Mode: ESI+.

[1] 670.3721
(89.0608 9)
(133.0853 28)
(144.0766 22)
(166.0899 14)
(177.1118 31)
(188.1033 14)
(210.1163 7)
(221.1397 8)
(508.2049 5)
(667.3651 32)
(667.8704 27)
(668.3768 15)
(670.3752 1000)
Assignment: Tentative composition C32H57NNaO12+. This ion alone may not settle the call. tR 203 s.

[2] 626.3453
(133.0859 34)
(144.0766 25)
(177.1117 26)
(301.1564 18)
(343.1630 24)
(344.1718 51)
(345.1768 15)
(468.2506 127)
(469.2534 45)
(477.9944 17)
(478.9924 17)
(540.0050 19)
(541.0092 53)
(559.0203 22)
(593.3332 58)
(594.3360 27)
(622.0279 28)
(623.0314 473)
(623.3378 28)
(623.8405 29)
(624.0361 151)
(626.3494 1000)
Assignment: Small ions: 144.0766 C5H10N3O2+, 133.0859 C6H13O3+. No formula scored well. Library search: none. tR 198 s.

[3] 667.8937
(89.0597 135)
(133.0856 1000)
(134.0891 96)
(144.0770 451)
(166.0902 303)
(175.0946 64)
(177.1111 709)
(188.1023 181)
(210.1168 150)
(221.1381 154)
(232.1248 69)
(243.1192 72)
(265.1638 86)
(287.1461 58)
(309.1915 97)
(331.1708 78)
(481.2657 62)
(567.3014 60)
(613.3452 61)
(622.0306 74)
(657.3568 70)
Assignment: Small ions: 133.0856 C6H13O3+, 89.0597 C4H9O2+. Often a marker: 133.0856 (polyethylene glycol unit); isomers are possible. No formula scored well. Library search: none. tR 204 s.

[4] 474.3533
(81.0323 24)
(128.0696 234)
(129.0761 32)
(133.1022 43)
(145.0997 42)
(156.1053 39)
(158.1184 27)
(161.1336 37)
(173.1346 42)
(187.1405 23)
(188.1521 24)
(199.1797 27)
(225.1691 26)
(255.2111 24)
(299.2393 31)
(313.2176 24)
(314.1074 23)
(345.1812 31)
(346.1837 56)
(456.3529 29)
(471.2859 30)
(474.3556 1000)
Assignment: Tentative composition C29H48NO4+. A better scan would help confirm this. tR 180 s.

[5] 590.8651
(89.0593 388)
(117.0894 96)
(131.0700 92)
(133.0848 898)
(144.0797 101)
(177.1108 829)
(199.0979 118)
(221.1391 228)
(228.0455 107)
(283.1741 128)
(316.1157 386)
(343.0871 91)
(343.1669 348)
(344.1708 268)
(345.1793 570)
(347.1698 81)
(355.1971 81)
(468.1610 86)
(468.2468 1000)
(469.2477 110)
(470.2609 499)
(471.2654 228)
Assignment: Small ions: 131.0700 C6H11O3+, 89.0593 C4H9O2+. Often a marker: 89.0593 (polyethylene glycol unit); isomers are possible. No formula scored well. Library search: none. tR 194 s.

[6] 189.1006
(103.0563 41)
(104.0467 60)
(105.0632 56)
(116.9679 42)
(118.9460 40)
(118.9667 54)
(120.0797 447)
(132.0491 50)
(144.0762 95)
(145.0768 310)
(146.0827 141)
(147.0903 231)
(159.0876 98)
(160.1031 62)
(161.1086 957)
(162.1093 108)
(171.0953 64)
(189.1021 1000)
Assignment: The ion is C11H13N2O+. A better scan would help confirm this. tR 186 s.

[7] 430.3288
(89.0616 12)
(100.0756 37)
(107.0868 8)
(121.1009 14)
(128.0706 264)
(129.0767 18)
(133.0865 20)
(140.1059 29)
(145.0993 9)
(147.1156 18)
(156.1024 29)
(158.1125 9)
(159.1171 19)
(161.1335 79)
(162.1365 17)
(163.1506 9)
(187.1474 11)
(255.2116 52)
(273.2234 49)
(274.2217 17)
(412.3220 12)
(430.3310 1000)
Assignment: Tentative composition C27H44NO3+. A better scan would help confirm this. tR 205 s.
Assigned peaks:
  100.0756: C5H10NO+
  121.1009: C9H13+
  128.0706: C6H10NO2+
  140.1059: C8H14NO+
  147.1156: C11H15+
  156.1024: C8H14NO2+
  159.1171: C12H15+
  187.1474: C14H19+
  412.3220: C27H42NO2+ loss of H2O
  430.3310: C27H44NO3+ (precursor)

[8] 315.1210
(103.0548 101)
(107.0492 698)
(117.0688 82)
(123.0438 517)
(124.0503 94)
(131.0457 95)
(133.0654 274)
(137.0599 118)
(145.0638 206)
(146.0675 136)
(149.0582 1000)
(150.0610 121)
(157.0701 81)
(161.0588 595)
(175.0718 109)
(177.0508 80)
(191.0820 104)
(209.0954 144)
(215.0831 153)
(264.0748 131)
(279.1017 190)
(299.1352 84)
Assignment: Likely formula C18H18O5 ([M+H]+, ion C18H19O5+). tR 181 s.
Candidates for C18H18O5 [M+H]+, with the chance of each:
  2'-Hydroxyenterolactone, O=C1OCC(Cc2cccc(O)c2O)C1Cc1cccc(O)c1 (20%)
  4'-Hydroxyenterolactone, O=C1OCC(Cc2ccc(O)c(O)c2)C1Cc1cccc(O)c1 (14%)
  6'-Hydroxyenterolactone, O=C1OCC(Cc2cc(O)ccc2O)C1Cc1cccc(O)c1 (3%)
  not listed (63%)
Assigned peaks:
  103.0548: C8H7+
  107.0492: C7H7O+
  117.0688: C9H9+
  123.0438: C7H7O2+
  133.0654: C9H9O+
  137.0599: C8H9O2+
  145.0638: C10H9O+
  161.0588: C10H9O2+
  209.0954: C15H13O+
  279.1017: C18H15O3+ loss of 2 H2O

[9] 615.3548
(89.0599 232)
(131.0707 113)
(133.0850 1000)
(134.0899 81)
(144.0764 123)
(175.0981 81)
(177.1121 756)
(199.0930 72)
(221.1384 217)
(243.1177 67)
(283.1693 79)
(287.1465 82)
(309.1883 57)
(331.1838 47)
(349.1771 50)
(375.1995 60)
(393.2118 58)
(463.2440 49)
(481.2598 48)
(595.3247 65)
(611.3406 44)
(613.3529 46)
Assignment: Small ions: 144.0764 C5H10N3O2+, 131.0707 C6H11O3+, 89.0599 C4H9O2+. Often a marker: 89.0599 (polyethylene glycol unit); isomers are possible. No formula scored well. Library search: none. tR 198 s.

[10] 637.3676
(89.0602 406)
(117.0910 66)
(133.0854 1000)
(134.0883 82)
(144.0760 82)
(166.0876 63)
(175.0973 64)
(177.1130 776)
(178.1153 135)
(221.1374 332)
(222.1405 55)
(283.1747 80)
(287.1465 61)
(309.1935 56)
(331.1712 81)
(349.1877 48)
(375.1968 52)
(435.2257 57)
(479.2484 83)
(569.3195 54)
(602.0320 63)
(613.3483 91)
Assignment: Small ions: 144.0760 C5H10N3O2+, 117.0910 C6H13O2+, 89.0602 C4H9O2+. Often a marker: 89.0602 (polyethylene glycol unit); isomers are possible. No formula scored well. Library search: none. tR 201 s.

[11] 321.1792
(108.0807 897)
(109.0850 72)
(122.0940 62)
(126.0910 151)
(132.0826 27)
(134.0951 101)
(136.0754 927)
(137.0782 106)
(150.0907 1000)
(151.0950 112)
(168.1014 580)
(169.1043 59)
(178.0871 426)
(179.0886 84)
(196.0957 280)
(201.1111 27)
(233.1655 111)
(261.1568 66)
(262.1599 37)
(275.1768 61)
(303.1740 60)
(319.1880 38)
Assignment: Likely formula C17H24N2O4 ([M+H]+, ion C17H25N2O4+). tR 187 s.
Assigned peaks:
  108.0807: C7H10N+
  126.0910: C7H12NO+
  136.0754: C8H10NO+
  150.0907: C9H12NO+
  168.1014: C9H14NO2+
  196.0957: C10H14NO3+
  233.1655: C14H21N2O+ loss of C3H4O3

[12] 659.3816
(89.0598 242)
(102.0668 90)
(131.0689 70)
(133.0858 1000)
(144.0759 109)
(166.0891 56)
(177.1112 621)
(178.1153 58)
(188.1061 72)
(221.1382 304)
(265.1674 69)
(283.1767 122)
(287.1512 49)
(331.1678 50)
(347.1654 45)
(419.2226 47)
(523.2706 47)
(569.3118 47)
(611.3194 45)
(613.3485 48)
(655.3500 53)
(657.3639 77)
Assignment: Small ions: 144.0759 C5H10N3O2+, 133.0858 C6H13O3+, 89.0598 C4H9O2+. Often a marker: 133.0858 (polyethylene glycol unit), 89.0598 (polyethylene glycol unit); isomers are possible. No formula scored well. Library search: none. tR 203 s.

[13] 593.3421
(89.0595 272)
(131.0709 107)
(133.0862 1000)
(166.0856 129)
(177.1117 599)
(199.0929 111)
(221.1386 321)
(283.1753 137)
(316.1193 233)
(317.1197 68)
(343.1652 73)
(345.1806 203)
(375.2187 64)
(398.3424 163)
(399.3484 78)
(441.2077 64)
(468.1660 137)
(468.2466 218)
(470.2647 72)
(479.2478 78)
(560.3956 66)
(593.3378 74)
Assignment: Small ions: 133.0862 C6H13O3+, 89.0595 C4H9O2+. Often a marker: 133.0862 (polyethylene glycol unit), 89.0595 (polyethylene glycol unit); isomers are possible. No formula scored well. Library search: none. tR 194 s.

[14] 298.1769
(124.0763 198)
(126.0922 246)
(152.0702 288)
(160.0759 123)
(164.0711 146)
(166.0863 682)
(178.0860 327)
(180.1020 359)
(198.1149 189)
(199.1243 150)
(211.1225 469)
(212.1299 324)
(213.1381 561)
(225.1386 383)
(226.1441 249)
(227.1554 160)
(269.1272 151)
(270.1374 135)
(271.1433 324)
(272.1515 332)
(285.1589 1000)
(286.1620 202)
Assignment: Small ions: 166.0863 C9H12NO2+, 152.0702 C8H10NO2+. No formula scored well. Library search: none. tR 202 s.

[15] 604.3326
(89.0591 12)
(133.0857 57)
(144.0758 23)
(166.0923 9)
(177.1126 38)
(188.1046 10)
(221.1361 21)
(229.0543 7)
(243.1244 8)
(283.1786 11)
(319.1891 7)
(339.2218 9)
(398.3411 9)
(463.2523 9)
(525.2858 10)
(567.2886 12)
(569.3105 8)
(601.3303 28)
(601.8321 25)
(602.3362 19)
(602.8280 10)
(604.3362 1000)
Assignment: Small ions: 144.0758 C5H10N3O2+, 133.0857 C6H13O3+, 89.0591 C4H9O2+. Often a marker: 133.0857 (polyethylene glycol unit), 89.0591 (polyethylene glycol unit); isomers are possible. No formula scored well. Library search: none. tR 194 s.

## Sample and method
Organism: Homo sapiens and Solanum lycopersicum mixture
Acquired on: maXis
Extract: 70/30 methanol/water, SPE Oasis HLB
Material: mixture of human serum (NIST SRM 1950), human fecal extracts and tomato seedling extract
Serum percent: 0
Data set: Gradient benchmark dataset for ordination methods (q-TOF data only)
